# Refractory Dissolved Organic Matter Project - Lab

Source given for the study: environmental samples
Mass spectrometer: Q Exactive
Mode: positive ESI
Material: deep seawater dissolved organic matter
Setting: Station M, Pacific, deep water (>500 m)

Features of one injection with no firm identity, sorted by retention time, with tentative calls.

{"spectrum": "S1", "pepmass": 393.1665, "chargeState": "1+", "retentionTimeS": 200, "mz_values": [83.009,95.861,280.937,300.720,317.114,335.123,335.161,345.108,345.146,349.139,349.175,359.117,363.119,363.156,377.133,377.176], "intensity_values": [17,13,16,17,34,68,21,31,30,49,21,31,100,55,70,63], "label": ["C2H4NaO2+","","","","C19H18NaO3+ (C3H8O2 lost)","C19H20NaO4+ (C3H6O lost)","C20H24NaO3+ (C2H2O2 lost)","","C21H22NaO3+ (CH4O2 lost)","C20H22NaO4+ (C2H4O lost)","","","C20H20NaO5+ (C2H6 lost)","C21H24NaO4+ (CH2O lost)","",""]}
ID: Tentative composition C22H26NaO5+. A better scan would help confirm this.

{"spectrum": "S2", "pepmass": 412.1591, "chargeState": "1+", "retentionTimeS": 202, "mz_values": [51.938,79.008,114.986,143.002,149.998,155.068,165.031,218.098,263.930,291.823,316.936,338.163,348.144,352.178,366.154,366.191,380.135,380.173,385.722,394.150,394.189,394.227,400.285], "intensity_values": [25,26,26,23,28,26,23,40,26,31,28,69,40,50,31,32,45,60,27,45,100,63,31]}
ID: Tentative composition C19H26NO9+. A better scan would help confirm this.

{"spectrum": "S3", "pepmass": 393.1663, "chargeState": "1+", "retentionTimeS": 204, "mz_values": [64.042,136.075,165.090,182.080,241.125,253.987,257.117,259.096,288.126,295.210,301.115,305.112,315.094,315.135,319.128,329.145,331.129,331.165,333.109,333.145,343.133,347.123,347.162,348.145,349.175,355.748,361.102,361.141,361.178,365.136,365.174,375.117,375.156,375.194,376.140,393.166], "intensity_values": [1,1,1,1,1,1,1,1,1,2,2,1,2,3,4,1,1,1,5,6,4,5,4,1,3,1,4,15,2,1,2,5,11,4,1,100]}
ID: Tentative composition C22H26NaO5+. A better scan would help confirm this.

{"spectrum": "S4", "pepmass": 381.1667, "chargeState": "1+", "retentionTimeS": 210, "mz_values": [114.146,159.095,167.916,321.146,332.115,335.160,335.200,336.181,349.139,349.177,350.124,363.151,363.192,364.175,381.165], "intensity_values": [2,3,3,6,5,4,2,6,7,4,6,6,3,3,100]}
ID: Tentative composition C21H26NaO5+.

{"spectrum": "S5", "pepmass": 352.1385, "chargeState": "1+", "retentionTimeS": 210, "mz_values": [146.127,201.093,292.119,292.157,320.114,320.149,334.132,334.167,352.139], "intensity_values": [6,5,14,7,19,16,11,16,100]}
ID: Tentative composition C17H22NO7+. This ion alone may not settle the call.

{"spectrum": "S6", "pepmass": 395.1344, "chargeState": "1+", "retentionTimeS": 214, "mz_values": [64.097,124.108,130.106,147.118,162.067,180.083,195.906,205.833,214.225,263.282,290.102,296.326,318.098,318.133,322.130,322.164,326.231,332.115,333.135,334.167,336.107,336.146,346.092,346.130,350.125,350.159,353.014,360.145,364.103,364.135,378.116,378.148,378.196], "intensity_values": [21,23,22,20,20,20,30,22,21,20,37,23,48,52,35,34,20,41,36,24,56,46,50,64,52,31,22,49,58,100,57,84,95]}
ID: Tentative composition C19H23O9+. A better scan would help confirm this. Much of the strong signal is not assigned to this ion.

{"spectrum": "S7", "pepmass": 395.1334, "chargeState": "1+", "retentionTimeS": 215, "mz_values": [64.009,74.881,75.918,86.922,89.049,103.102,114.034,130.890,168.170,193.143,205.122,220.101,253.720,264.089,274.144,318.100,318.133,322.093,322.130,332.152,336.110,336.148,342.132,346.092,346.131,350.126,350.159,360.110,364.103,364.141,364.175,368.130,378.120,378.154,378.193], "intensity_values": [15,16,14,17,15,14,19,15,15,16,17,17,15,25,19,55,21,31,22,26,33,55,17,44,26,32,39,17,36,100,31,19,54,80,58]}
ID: Tentative composition C19H23O9+. A better scan would help confirm this. Much of the strong signal is not assigned to this ion.

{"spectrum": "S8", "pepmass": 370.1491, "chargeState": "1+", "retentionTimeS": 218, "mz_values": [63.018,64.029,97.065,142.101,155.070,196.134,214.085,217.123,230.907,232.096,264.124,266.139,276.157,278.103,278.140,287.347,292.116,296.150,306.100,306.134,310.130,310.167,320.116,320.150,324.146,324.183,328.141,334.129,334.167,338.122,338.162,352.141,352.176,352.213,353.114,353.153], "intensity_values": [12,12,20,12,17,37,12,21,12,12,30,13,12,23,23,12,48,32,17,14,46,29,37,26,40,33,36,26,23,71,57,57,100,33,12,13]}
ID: Tentative composition C17H24NO8+.

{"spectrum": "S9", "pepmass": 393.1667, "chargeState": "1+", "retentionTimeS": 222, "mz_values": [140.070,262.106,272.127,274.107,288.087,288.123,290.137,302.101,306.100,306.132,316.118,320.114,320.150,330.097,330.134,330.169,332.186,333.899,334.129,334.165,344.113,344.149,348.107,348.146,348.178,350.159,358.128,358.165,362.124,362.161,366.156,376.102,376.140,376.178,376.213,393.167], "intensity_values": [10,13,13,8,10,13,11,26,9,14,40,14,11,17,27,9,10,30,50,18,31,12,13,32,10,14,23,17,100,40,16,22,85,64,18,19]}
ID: Mass differences fit NH3 to 376.140, CH5N to 362.124, H2O + NH3 to 358.128, CH3NO to 348.146. Low-mass fragments fit 140.070 C7H10NO2+. No formula scored well. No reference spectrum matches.

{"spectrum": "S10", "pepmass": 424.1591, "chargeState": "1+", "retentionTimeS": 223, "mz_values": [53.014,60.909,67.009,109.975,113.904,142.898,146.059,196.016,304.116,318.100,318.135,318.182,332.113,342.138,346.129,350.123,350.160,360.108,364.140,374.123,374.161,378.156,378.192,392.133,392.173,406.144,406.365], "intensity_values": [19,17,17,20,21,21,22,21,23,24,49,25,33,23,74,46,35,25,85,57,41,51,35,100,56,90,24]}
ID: Tentative composition C20H26NO9+.

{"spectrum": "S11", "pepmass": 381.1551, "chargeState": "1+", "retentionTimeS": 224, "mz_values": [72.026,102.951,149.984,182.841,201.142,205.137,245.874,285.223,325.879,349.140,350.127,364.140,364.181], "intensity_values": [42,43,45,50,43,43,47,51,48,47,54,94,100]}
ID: Tentative composition C19H25O8+. A better scan would help confirm this.

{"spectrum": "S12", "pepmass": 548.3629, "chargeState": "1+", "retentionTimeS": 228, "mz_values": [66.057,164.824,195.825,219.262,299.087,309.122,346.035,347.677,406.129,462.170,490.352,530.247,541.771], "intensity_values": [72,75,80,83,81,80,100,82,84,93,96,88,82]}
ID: The ion is C24H54NO12+. A better scan would help confirm this.

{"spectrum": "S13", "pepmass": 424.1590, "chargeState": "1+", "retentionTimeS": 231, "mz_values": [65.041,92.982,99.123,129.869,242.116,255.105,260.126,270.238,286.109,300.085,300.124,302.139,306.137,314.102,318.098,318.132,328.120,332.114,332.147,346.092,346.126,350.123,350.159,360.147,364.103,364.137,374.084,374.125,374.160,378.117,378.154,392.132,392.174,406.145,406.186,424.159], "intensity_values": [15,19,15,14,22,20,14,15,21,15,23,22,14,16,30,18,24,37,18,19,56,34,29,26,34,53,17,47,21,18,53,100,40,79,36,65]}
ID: Mass differences fit CH4O to 392.132, CH2O2 to 378.154, C2H4O2 to 364.137, C2H2O3 to 350.159. No formula scored well. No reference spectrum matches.

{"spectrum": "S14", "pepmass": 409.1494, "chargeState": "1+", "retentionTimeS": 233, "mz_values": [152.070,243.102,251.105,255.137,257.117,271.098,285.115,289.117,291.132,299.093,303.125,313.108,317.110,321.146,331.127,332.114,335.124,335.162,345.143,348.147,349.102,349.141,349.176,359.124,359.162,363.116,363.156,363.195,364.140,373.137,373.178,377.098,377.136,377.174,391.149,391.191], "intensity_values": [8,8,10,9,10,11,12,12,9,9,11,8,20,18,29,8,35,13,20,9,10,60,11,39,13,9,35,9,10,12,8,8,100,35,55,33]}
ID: The ion is C20H25O9+. A better scan would help confirm this.

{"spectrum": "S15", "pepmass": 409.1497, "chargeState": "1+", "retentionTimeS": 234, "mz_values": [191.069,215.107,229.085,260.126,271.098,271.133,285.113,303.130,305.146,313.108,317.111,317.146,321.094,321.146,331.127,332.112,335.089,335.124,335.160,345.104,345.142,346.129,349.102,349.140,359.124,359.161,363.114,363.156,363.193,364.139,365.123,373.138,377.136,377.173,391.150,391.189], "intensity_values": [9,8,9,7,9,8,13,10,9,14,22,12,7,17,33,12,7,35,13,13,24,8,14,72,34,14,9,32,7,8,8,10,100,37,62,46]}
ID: The ion is C20H25O9+. A better scan would help confirm this.

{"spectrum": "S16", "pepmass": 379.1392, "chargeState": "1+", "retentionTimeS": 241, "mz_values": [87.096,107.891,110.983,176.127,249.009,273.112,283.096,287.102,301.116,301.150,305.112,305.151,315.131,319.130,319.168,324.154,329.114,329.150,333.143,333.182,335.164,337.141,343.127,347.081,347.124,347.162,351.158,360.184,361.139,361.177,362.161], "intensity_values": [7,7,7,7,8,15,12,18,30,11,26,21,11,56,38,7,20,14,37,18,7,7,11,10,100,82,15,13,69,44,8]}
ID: The ion is C19H23O8+. A better scan would help confirm this.
